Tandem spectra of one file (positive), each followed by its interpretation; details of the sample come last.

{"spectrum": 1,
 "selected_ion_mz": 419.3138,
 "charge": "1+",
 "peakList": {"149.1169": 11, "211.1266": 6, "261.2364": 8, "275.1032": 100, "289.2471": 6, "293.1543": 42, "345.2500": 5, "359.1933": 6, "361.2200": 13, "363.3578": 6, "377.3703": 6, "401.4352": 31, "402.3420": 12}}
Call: Best ion formula, uncertain: C26H43O4+. This scan alone may not settle the call. Some main peaks are unassigned, so the spectrum may be mixed. Elutes at 76.3 min.

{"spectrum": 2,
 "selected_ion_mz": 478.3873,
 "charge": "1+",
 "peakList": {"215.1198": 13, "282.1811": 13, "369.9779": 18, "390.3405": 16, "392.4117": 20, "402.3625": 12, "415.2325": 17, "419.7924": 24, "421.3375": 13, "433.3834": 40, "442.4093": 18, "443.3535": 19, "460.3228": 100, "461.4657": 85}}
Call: Best ion formula, uncertain: C29H52NO4+. Elutes at 76.4 min.

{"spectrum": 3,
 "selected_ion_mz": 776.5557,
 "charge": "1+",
 "peakList": {"385.2625": 29, "392.2548": [100, "C19H39NO5P+"], "733.6016": 9, "758.6626": 26, "759.6385": 4}}
Call: Composition C45H79NO7P+; not identified further. Likely class: Glycerophospholipids. This scan alone may not settle the call. Elutes at 76.4 min.

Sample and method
Species: Mus musculus
Mass spectrometer: LTQ Orbitrap Velos
Study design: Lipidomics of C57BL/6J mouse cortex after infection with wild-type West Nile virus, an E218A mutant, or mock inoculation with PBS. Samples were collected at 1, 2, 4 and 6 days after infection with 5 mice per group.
Treatment: wild-type West Nile virus
Material: brain cortex
Extract: MPLEx chloroform/methanol, lipid phase
Strain: C57BL/6J
Time: 2 days
Method: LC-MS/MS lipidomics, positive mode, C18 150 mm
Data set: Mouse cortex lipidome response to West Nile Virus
Keywords: omics, lipidomics, WNV
Repository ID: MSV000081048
